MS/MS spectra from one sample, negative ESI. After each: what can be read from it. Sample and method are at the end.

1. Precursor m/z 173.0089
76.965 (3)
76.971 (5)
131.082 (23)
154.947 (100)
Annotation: Best ion formula, uncertain: C6H5O6-. Much of the strong signal is not assigned to this ion. Eluted at 7.6 min. Energy setting: 40.

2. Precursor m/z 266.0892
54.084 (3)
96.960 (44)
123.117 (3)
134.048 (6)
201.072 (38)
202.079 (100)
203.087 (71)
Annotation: Best ion formula, uncertain: C10H12N5O4-. Much of the strong signal is not assigned to this ion. The spectrum may be mixed. Eluted at 7.5 min. Energy setting: 50.

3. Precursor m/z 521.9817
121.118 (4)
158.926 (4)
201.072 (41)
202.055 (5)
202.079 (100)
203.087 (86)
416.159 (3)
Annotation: The ion is C10H15N5O14P3-. Eluted at 7.6 min. Energy setting: 40.

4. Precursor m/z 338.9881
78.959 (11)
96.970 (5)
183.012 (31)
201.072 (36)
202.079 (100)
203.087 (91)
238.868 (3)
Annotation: Best ion formula, uncertain: C6H13O12P2-. Much of the strong signal is not assigned to this ion. The spectrum may be mixed. Eluted at 7.5 min. Energy setting: 50.

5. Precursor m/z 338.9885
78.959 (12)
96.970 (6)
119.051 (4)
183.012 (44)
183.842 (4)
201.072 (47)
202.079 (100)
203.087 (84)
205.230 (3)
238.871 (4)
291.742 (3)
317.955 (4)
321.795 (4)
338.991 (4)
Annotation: Peaks explained: 96.970 H2O4P-, 78.959 O3P-. Best ion formula, uncertain: C6H13O12P2-. Much of the strong signal is not assigned to this ion. The spectrum may be mixed. Eluted at 7.6 min. Energy setting: 50.

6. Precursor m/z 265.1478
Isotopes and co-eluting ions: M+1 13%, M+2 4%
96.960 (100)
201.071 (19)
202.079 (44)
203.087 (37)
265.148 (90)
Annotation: [M-H]- of C12H26O4S; probably Dodecyl sulfate, CCCCCCCCCCCCOS(=O)(=O)O or a near isomer. Eluted at 7.6 min. Energy setting: 40.

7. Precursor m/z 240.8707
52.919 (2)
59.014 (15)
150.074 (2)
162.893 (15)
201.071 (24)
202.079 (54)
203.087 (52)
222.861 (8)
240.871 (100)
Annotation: Losses from the precursor: H2O to 222.861. No formula scored well. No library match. Eluted at 7.6 min. Energy setting: 40.

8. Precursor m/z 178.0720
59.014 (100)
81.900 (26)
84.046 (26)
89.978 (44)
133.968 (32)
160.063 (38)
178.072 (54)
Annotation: The ion is C6H12NO5-. The spectrum may be mixed. Eluted at 7.5 min. Energy setting: 30.

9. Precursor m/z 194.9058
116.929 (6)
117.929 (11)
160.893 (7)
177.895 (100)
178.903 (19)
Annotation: Likely inorganic or metal-containing ion. Eluted at 7.6 min. Energy setting: 40.

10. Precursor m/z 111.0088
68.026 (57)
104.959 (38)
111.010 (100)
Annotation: The ion is C5H3O3-. A better scan would help confirm this. The spectrum may be mixed. Eluted at 7.5 min. Energy setting: 30.

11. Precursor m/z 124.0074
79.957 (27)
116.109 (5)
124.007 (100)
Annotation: Likely formula C2H7NO3S ([M-H]-, ion C2H6NO3S-). A better scan would help confirm this. Eluted at 7.6 min. Energy setting: 30.
Chance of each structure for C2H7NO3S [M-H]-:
  Taurine, NCCS(=O)(=O)O (0.44)
  dimethylsulfamic acid, CN(C)S(=O)(=O)O (0.03)
  N-hydroxyethanesulfonimidic acid, CCS(=O)(O)=NO (0.03)
  something else (0.50)

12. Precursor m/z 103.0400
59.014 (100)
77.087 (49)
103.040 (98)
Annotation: The ion is C4H7O3-. A better scan would help confirm this. Eluted at 7.5 min. Energy setting: 40.

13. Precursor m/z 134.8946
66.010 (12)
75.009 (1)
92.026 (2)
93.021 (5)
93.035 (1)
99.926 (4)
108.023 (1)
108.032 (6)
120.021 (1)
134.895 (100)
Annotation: No formula scored well. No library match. Eluted at 7.5 min. Energy setting: 40.

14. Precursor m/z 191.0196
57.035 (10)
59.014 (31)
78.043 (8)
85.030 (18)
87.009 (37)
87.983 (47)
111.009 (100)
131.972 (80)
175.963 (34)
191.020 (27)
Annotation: [M-H]- of C6H8O7; a weak lead is Citric acid, O=C(O)CC(O)(CC(=O)O)C(=O)O or something close to it. The spectrum may be mixed. Eluted at 7.5 min. Energy setting: 30.
Chance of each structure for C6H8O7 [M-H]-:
  Citric acid, O=C(O)CC(O)(CC(=O)O)C(=O)O (0.39)
  2-(1-hydroperoxyethenyl)-2-hydroxybutanedioic acid, C=C(OO)C(O)(CC(=O)O)C(=O)O (0.07)
  2-[(3R)-3,5,5-trihydroxy-2-oxooxolan-3-yl]acetic acid, O=C(O)CC1(O)CC(O)(O)OC1=O (0.05)
  2-(dioxiran-3-ylmethyl)-2-hydroxybutanedioic acid, O=C(O)CC(O)(CC1OO1)C(=O)O (0.04)
  something else (0.45)

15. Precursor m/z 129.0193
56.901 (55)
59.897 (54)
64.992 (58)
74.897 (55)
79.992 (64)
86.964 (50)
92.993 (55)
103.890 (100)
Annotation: Best ion formula, uncertain: C5H5O4-. Much of the strong signal is not assigned to this ion. Eluted at 7.5 min. Energy setting: 50.

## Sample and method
Mass spectrometer: Thermo Orbitrap Exploris 120
Run type: pooled QC
Sample: material: Colon; chromatography: HILIC; Premier ZHILIC column (2.1 × 100 mm, 1.7 μm)
Data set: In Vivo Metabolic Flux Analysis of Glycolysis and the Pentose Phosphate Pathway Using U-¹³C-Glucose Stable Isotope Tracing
